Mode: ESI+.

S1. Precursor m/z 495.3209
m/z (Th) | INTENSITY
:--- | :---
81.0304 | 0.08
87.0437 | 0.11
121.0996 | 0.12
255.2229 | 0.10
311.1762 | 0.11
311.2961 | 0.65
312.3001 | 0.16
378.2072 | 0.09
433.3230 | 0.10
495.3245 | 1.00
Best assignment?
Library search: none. No formula scored well. Fragments with one fitting formula: 87.0437 C4H7O2+. Retention time: 7.9 min.

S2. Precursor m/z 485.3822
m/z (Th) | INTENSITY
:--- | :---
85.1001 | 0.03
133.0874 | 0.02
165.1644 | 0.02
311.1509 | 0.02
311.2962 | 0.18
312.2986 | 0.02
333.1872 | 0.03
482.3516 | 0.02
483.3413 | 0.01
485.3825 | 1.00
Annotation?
Tentative composition C28H53O6+. Confidence 0.57. Retention time: 7.9 min.
Peak formulas, by exact mass: 165.1644 C12H21+ | 311.2962 C20H39O2+ (C8H14O4 lost) | 485.3825 precursor
Structure candidates for C28H52O6 [M+H]+, most likely first: C=C(C)C(=O)OCCOCCOCCOC(=O)CCCCCCCCCCCCCCCCC (0.19) | CCCCCC(CCC)COC(=O)OC1CCCCC1OC(=O)OCCCCCCCC(C)C (0.03) | not listed (0.78)

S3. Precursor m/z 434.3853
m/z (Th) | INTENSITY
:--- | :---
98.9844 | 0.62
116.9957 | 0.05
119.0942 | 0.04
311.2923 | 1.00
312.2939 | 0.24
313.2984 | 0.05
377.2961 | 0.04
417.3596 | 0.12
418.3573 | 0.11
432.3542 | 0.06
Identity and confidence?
The ion is C24H52NO5+. Some main peaks are unassigned, so the spectrum may be mixed. Retention time: 8.2 min.

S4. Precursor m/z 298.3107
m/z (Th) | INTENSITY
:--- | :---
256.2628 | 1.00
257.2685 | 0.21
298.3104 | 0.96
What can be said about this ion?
Ion C19H40NO+, likely [M+H]+ of C19H39NO; structure open. A better scan would help confirm this. Confidence 0.86. Retention time: 7.9 min.
Peak formulas, by exact mass: 256.2628 C16H34NO+ (C3H6 lost) | 298.3104 precursor

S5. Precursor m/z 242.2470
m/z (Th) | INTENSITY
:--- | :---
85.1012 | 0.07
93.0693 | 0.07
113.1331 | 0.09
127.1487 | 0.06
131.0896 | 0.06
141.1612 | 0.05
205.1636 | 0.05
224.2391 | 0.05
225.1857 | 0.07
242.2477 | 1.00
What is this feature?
Tentative composition C15H32NO+. Confidence 0.74. Retention time: 7.6 min.
Peak formulas, by exact mass: 85.1012 C6H13+ (C9H19NO lost) | 93.0693 C7H9+ (C8H23NO lost) | 113.1331 C8H17+ (C7H15NO lost) | 127.1487 C9H19+ (C6H13NO lost) | 224.2391 C15H30N+ (H2O lost) | 242.2477 precursor

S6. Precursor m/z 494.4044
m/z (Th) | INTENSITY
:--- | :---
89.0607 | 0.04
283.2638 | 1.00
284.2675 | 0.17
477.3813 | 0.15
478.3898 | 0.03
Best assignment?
The ion is C26H56NO7+. Some main peaks are unassigned, so the spectrum may be mixed. Retention time: 7.5 min.

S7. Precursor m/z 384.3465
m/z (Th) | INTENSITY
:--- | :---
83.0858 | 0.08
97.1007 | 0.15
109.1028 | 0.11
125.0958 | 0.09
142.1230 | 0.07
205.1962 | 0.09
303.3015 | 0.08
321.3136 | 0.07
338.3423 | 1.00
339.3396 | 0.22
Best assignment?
Ion C23H46NO3+, likely [M+H]+ of C23H45NO3; structure open. Confidence 0.80. Retention time: 7.7 min.
Peak formulas, by exact mass: 83.0858 C6H11+ | 97.1007 C7H13+ | 125.0958 C8H13O+ | 142.1230 C8H16NO+ | 205.1962 C15H25+ (C8H21NO3 lost) | 338.3423 C22H44NO+ (CH2O2 lost)

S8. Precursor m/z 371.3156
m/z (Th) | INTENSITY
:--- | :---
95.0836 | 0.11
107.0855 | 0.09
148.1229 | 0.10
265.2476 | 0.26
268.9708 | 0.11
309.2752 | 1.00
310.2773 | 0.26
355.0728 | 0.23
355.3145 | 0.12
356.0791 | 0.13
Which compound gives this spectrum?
The ion is C22H43O4+. A better scan would help confirm this. Some main peaks are unassigned, so the spectrum may be mixed. Retention time: 7.7 min.

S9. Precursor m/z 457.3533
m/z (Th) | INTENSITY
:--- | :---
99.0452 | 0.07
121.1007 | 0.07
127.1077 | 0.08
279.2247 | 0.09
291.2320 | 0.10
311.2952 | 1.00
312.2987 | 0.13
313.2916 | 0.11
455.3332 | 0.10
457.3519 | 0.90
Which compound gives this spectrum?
Tentative composition C26H49O6+. A better scan would help confirm this. Confidence 0.88. Retention time: 8.1 min.
Peak formulas, by exact mass: 99.0452 C5H7O2+ | 121.1007 C9H13+ | 311.2952 C20H39O2+ (C6H10O4 lost) | 457.3519 precursor

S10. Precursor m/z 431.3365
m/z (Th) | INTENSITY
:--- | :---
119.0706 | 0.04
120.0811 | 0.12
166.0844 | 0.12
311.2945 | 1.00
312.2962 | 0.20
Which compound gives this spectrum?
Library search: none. Ranked ion formulas (unconfirmed): C24H47O6+ 0.20. Fragments with one fitting formula: 120.0811 C8H10N+. Retention time: 8.0 min.

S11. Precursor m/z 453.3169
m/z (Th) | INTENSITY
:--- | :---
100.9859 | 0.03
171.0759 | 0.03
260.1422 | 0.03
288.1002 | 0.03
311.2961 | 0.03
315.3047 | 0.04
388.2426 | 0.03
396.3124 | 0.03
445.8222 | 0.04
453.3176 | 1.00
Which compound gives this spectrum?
Tentative composition C24H46NaO6+. A better scan would help confirm this. Retention time: 8.0 min.

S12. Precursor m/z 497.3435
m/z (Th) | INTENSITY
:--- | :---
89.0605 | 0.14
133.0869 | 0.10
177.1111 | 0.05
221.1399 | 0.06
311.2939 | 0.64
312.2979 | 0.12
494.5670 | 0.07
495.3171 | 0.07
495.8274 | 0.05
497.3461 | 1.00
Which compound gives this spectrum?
Tentative composition C26H50NaO7+. Confidence 0.57. Retention time: 7.9 min.
Peak formulas, by exact mass: 311.2939 C20H39O2+ (C6H11NaO5 lost) | 497.3461 precursor

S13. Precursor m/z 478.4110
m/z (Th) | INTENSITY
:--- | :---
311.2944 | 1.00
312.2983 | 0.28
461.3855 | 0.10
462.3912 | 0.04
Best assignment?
The ion is C26H56NO6+. Some main peaks are unassigned, so the spectrum may be mixed. Retention time: 8.1 min.

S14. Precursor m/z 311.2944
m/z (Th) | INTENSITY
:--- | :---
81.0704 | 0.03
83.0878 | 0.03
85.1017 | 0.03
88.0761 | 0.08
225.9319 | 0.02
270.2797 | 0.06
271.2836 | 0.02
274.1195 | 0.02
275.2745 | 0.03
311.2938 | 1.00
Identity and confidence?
Ion C20H39O2+, likely [M+H]+ of C20H38O2; structure open. Retention time: 8.0 min.

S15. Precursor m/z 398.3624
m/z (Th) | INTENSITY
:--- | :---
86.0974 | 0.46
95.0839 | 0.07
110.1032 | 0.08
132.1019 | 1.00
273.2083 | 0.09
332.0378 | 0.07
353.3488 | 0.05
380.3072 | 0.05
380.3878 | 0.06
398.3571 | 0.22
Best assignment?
Ion C24H48NO3+, likely [M+H]+ of C24H47NO3; structure open. A better scan would help confirm this. Confidence 0.92. Retention time: 8.0 min.
Peak formulas, by exact mass: 86.0974 C5H12N+ | 132.1019 C6H14NO2+
Structure candidates for C24H47NO3 [M+H]+, most likely first: 4-methyl-2-(octadecanoylamino)pentanoic acid, CCCCCCCCCCCCCCCCCC(=O)NC(CC(C)C)C(=O)O (0.28) | 2-(octadecanoylamino)hexanoic acid, CCCCCCCCCCCCCCCCCC(=O)NC(CCCC)C(=O)O (0.16) | not listed (0.56)

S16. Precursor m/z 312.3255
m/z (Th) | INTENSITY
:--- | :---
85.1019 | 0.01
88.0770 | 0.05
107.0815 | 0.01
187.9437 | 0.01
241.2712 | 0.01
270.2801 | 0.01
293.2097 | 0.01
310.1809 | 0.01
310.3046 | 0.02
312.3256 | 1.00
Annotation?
Tentative composition C20H42NO+. Retention time: 8.0 min.

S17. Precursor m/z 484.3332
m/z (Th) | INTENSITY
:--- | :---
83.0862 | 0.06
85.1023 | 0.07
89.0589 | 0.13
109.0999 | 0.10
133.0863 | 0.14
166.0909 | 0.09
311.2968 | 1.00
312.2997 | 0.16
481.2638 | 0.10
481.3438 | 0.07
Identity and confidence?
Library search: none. No formula scored well. Fragments with one fitting formula: 89.0589 C4H9O2+, 85.1023 C6H13+, 83.0862 C6H11+. Retention time: 7.9 min.

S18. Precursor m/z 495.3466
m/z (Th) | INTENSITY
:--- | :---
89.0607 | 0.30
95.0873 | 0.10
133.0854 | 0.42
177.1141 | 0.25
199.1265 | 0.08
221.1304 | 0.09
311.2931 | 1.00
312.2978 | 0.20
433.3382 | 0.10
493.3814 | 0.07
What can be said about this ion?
Tentative composition C30H48NaO4+. This ion alone may not settle the call. Retention time: 7.9 min.

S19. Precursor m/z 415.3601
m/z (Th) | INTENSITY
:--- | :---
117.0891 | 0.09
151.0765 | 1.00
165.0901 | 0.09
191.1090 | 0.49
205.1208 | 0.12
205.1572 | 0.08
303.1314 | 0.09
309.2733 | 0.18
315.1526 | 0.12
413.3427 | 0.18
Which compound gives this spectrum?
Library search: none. No formula scored well. Fragments with one fitting formula: 151.0765 C9H11O2+. Retention time: 7.8 min.

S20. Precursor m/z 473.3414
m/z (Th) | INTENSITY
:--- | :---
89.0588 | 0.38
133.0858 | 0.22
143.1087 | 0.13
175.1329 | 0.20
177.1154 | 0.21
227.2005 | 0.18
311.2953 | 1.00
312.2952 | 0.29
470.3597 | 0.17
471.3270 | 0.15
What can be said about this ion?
Tentative composition C31H46NaO2+. A better scan would help confirm this. Retention time: 7.9 min.

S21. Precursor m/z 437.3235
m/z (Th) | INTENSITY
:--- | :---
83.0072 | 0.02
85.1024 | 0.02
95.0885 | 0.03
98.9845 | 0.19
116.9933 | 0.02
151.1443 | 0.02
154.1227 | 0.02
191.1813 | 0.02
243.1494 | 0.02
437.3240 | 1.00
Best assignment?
Tentative composition C24H46NaO5+. This ion alone may not settle the call. Confidence 0.60. Retention time: 7.7 min.

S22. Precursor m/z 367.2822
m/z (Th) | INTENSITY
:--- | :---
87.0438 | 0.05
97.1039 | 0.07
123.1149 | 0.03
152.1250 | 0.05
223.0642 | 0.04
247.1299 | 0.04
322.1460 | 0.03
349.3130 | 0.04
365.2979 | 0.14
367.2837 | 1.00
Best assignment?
Tentative composition C22H39O4+. A better scan would help confirm this. Retention time: 7.6 min.

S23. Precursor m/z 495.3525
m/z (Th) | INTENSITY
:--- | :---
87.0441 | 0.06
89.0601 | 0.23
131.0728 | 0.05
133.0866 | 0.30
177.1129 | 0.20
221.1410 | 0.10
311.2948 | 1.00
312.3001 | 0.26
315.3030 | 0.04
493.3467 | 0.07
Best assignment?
Tentative composition C24H52N2O6P+. A better scan would help confirm this. Confidence 0.74. Retention time: 7.9 min.
Peak formulas, by exact mass: 87.0441 C4H7O2+ | 311.2948 C20H39O2+ (C4H13N2O4P lost) | 315.3030 C18H39N2O2+ (C6H13O4P lost)

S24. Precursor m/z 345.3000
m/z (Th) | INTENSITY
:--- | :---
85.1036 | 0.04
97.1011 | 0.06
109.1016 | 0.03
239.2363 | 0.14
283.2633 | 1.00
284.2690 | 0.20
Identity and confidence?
Tentatively 2-(2-hydroxyethoxy)ethyl hexadecanoate, CCCCCCCCCCCCCCCC(=O)OCCOCCO or a related isomer (C20H40O4, [M+H]+). Class: Fatty Acyls. A better scan would help confirm this. Confidence 0.62. Retention time: 7.6 min.
Peak formulas, by exact mass: 97.1011 C7H13+ | 239.2363 C16H31O+ (C4H10O3 lost) | 283.2633 C18H35O2+ (C2H6O2 lost)
Structure candidates for C20H40O4 [M+H]+, most likely first: 2-(2-hydroxyethoxy)ethyl hexadecanoate, CCCCCCCCCCCCCCCC(=O)OCCOCCO (0.62) | not listed (0.38)

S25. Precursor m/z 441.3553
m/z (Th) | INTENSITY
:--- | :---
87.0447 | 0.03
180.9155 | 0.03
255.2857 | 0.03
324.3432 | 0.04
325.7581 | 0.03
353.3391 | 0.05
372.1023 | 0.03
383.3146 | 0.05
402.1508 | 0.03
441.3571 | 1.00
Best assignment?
Tentative composition C26H49O5+. A better scan would help confirm this. Retention time: 7.9 min.

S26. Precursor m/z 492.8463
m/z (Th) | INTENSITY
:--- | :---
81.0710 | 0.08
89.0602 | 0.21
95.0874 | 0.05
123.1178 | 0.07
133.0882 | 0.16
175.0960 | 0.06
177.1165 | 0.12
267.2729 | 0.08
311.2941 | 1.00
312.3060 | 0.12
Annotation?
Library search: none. No formula scored well. Fragments with one fitting formula: 123.1178 C9H15+, 89.0602 C4H9O2+, 81.0710 C6H9+. Possible markers: 89.0602 (polyethylene glycol unit). Retention time: 7.9 min.

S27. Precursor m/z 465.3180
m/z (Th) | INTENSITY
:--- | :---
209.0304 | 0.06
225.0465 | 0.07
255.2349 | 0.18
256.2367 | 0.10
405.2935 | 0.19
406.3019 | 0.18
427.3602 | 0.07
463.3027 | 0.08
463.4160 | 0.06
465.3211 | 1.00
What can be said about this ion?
Tentative composition C27H45O6+. A better scan would help confirm this. Retention time: 7.7 min.

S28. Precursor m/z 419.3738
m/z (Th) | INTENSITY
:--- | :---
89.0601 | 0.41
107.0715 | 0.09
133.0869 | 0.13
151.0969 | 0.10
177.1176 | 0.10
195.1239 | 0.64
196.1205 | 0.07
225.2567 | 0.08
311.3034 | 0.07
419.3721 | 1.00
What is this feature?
Ion C24H51O5+, likely [M+H]+ of C24H50O5; structure open. Class: Organooxygen compounds. Confidence 0.75. Retention time: 7.9 min.
Peak formulas, by exact mass: 151.0969 C6H15O4+ | 195.1239 C8H19O5+ | 419.3721 precursor
Structure candidates for C24H50O5 [M+H]+, most likely first: 2-[2-[2-(2-hexadecoxyethoxy)ethoxy]ethoxy]ethanol, CCCCCCCCCCCCCCCCOCCOCCOCCOCCO (0.38) | 2-[2-[2-(2-hexadecan-5-yloxyethoxy)ethoxy]ethoxy]ethanol, CCCCCCCCCCCC(CCCC)OCCOCCOCCOCCO (0.03) | 2-[2-[2-(2-hexadecan-6-yloxyethoxy)ethoxy]ethoxy]ethanol, CCCCCCCCCCC(CCCCC)OCCOCCOCCOCCO (0.03) | not listed (0.56)

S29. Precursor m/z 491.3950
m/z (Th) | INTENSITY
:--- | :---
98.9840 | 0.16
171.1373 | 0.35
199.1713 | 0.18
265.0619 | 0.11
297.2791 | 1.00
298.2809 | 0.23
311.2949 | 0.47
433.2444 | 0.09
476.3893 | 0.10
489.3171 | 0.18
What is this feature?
Ion C27H55O7+, likely [M+H]+ of C27H54O7; structure open. A better scan would help confirm this. Confidence 0.90. Retention time: 7.9 min.
Peak formulas, by exact mass: 171.1373 C10H19O2+ | 297.2791 C19H37O2+ (C8H18O5 lost) | 311.2949 C20H39O2+ (C7H16O5 lost)
Structure candidates for C27H54O7 [M+H]+, most likely first: CCCCCCCCCCCCCCCCC(=O)OCCOCCOCCOCCOCCO (in silico) (0.15) | not listed (0.85)

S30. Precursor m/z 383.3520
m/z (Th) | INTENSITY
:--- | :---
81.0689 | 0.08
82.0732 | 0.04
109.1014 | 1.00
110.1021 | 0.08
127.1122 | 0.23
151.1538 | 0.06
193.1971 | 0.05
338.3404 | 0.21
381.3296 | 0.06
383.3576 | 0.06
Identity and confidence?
The ion is C24H47O3+. A better scan would help confirm this. Confidence 0.95. Retention time: 7.8 min.
Peak formulas, by exact mass: 109.1014 C8H13+ | 127.1122 C8H15O+

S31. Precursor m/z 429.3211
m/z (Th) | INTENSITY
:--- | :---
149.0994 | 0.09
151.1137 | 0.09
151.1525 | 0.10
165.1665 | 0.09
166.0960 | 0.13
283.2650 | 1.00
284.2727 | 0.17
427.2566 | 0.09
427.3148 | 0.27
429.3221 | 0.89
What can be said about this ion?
Tentative composition C24H45O6+. A better scan would help confirm this. Confidence 0.80. Retention time: 7.5 min.
Peak formulas, by exact mass: 283.2650 C18H35O2+ (C6H10O4 lost) | 429.3221 precursor

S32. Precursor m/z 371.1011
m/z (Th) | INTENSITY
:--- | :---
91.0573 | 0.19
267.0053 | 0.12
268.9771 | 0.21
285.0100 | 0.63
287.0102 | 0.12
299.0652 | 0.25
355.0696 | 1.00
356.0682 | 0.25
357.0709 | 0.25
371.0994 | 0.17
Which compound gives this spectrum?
Likely siloxane background ion. Confidence 0.95. Retention time: 7.6 min.

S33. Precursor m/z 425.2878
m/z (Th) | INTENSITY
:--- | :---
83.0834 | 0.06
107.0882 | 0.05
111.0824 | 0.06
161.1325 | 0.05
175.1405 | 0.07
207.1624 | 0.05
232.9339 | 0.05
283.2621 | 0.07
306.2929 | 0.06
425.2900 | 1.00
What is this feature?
Tentative composition C22H42NaO6+. A better scan would help confirm this. Retention time: 7.5 min.

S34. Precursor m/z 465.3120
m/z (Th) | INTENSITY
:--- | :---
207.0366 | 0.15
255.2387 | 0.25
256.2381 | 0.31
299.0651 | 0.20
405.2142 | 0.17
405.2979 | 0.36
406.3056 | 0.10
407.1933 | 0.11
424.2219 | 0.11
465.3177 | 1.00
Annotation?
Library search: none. No formula scored well. Retention time: 7.6 min.

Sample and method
Species: Homo sapiens
Mass spectrometer: maXis impact HD
Study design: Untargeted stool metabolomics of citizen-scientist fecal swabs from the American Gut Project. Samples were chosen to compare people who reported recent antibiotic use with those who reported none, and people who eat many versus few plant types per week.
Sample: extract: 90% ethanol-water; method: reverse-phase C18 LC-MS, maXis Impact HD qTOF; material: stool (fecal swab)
Dataset: American Gut Phase 1 - Metabolomics
